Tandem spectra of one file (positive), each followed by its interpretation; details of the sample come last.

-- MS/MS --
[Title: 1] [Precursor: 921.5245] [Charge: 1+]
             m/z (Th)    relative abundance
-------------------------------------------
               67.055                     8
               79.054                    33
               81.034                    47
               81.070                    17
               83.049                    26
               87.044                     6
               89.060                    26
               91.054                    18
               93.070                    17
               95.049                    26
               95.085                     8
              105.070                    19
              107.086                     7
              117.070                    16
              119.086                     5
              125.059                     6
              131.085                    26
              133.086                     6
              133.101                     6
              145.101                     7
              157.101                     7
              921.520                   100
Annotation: [M+Na]+ of C40H82O21; best candidate, uncertain: OCCOCCOCCOCCOCCOCCOCCOCCOCCOCCOCCOCCOCCOCCOCCOCCOCCOCCOCCOCCO. A better scan would help confirm this. It comes off at 3.5 min.
Peak formulas, by exact mass: 921.520 precursor; 157.101 C12H13+; 145.101 C11H13+; 131.085 C10H11+; 125.059 C7H9O2+; 119.086 C9H11+; 117.070 C9H9+; 107.086 C8H11+; 105.070 C8H9+; 95.085 C7H11+; 95.049 C6H7O+; 93.070 C7H9+; 91.054 C7H7+; 89.060 C4H9O2+; 87.044 C4H7O2+; 83.049 C5H7O+; 81.070 C6H9+; 81.034 C5H5O+; 79.054 C6H7+; 67.055 C5H7+
Candidates for C40H82O21 [M+Na]+, with the chance of each: OCCOCCOCCOCCOCCOCCOCCOCCOCCOCCOCCOCCOCCOCCOCCOCCOCCOCCOCCOCCO, p=60%; other, p=40%

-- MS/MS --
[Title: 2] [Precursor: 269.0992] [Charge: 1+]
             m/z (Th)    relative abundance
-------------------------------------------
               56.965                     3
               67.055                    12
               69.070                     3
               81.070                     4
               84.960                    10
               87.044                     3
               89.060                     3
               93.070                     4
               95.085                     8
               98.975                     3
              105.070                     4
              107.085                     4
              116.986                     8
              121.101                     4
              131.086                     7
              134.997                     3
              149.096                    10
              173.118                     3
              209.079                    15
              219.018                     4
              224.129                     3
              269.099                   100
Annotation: Best ion formula, uncertain: C11H18NaO6+. It comes off at 3.5 min.
Peak formulas, by exact mass: 269.099 precursor; 209.079 C9H14NaO4+ (C2H4O2 lost); 173.118 C9H17O3+ (C2HNaO3 lost); 149.096 C10H13O+; 131.086 C10H11+; 121.101 C9H13+; 107.085 C8H11+; 105.070 C8H9+; 95.085 C7H11+; 93.070 C7H9+; 89.060 C4H9O2+; 87.044 C4H7O2+; 81.070 C6H9+; 69.070 C5H9+; 67.055 C5H7+
Candidates for C11H18O6 [M+Na]+, with the chance of each: 4,5-diacetyloxypentyl acetate, CC(=O)OCCCC(COC(C)=O)OC(C)=O, p=10%; other, p=90%

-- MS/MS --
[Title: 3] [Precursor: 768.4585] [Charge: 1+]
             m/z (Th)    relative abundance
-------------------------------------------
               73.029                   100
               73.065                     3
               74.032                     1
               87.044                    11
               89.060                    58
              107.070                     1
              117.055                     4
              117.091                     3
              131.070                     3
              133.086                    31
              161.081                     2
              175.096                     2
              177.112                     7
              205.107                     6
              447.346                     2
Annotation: C33H70NO18+; most likely C33H66O18 as [M+NH4]+. No structure assigned. It comes off at 3.5 min.
Peak formulas, by exact mass: 205.107 C9H17O5+; 177.112 C8H17O4+; 89.060 C4H9O2+; 87.044 C4H7O2+; 73.029 C3H5O2+
Candidates for C33H66O18 [M+NH4]+, with the chance of each: O=C(O)CCOCCOCCOCCOCCOCCOCCOCCOCCOCCOCCOCCOCCOCCOCCOCCO, p=20%; COC(=O)COCCOCCOCCOCCOCCOCCOCCOCCOCCOCCOCCOCCOCCOCCOCCO, p=11%; O=COCCOCCOCCOCCOCCOCCOCCOCCOCCOCCOCCOCCOCCOCCOCCOCCO (in silico), p=9%; other, p=60%

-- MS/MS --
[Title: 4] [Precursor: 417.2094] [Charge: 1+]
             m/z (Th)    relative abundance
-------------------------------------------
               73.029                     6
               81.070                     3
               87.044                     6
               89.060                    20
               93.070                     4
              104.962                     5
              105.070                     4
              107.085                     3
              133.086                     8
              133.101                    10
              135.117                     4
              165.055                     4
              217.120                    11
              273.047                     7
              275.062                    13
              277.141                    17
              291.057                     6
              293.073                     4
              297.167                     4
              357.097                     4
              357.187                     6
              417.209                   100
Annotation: C18H34NaO9+; most likely C18H34O9 as [M+Na]+. No structure assigned. Another ion of the same compound would help confirm this. It comes off at 3.5 min.
Peak formulas, by exact mass: 417.209 precursor; 357.187 C16H30NaO7+ (C2H4O2 lost); 297.167 C14H26NaO5+; 165.055 C9H9O3+; 135.117 C10H15+; 107.085 C8H11+; 105.070 C8H9+; 93.070 C7H9+; 89.060 C4H9O2+; 87.044 C4H7O2+; 81.070 C6H9+; 73.029 C3H5O2+

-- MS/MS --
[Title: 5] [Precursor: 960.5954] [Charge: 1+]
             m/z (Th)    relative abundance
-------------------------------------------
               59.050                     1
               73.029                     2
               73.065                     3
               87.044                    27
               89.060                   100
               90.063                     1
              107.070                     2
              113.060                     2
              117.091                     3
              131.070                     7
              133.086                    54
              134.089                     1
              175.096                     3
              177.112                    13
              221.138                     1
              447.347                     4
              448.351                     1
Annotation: [M+NH4]+ of C42H86O22, probably OCCOCCOCCOCCOCCOCCOCCOCCOCCOCCOCCOCCOCCOCCOCCOCCOCCOCCOCCOCCOCCO. Likely class: Organooxygen compounds. It comes off at 3.5 min.
Peak formulas, by exact mass: 177.112 C8H17O4+ (*CCOCCOCCOCCO); 131.070 C6H11O3+; 89.060 C4H9O2+ (*CCOCCO); 87.044 C4H7O2+
Candidates for C42H86O22 [M+NH4]+, with the chance of each: OCCOCCOCCOCCOCCOCCOCCOCCOCCOCCOCCOCCOCCOCCOCCOCCOCCOCCOCCOCCOCCO, p=77%; other, p=23%

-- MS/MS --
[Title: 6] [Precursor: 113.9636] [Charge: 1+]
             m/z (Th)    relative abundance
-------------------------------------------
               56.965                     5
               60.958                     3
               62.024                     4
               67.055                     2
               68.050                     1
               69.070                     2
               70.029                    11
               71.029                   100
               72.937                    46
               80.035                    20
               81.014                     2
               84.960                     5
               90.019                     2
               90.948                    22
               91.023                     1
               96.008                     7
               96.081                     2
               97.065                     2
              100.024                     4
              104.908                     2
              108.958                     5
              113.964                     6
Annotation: Unknown. It comes off at 3.6 min.

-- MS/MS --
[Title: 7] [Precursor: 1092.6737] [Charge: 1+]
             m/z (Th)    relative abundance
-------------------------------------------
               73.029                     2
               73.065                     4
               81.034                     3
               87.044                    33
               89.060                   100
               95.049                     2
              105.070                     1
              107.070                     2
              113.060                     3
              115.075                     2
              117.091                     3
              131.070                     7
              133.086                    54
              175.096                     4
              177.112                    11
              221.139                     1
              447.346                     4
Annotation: [M+NH4]+ of C48H98O25, probably OCCOCCOCCOCCOCCOCCOCCOCCOCCOCCOCCOCCOCCOCCOCCOCCOCCOCCOCCOCCOCCOCCOCCOCCO. It comes off at 3.7 min.
Peak formulas, by exact mass: 447.346 C28H47O4+; 177.112 C8H17O4+ (*CCOCCOCCOCCO); 131.070 C6H11O3+; 89.060 C4H9O2+ (*CCOCCO); 87.044 C4H7O2+; 73.065 C4H9O+
Candidates for C48H98O25 [M+NH4]+, with the chance of each: OCCOCCOCCOCCOCCOCCOCCOCCOCCOCCOCCOCCOCCOCCOCCOCCOCCOCCOCCOCCOCCOCCOCCOCCO, p=71%; other, p=29%

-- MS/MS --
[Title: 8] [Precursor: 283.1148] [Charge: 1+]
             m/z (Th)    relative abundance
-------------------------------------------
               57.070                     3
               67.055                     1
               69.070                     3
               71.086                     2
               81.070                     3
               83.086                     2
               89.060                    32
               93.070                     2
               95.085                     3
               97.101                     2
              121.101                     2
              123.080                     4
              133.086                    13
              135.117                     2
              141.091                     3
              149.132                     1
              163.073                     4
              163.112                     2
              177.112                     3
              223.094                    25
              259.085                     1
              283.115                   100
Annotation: C12H20NaO6+; most likely C12H20O6 as [M+Na]+. No structure assigned. It comes off at 3.7 min.
Peak formulas, by exact mass: 283.115 precursor; 223.094 C10H16NaO4+ (C2H4O2 lost); 177.112 C8H17O4+; 163.112 C11H15O+; 163.073 C8H12NaO2+; 141.091 C8H13O2+; 135.117 C10H15+; 123.080 C8H11O+; 121.101 C9H13+; 97.101 C7H13+; 95.085 C7H11+; 93.070 C7H9+; 89.060 C4H9O2+; 83.086 C6H11+; 81.070 C6H9+; 71.086 C5H11+; 69.070 C5H9+; 57.070 C4H9+

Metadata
Source: Homo sapiens
MS platform: Q Exactive
Study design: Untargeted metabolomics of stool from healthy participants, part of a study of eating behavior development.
Sample: clinical group: healthy; material: stool; extract: ethanol-water (9:1); method: C18 RP-UHPLC, Q Exactive, positive mode
Project: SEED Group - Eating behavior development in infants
Keywords: Metabolomics
Accession: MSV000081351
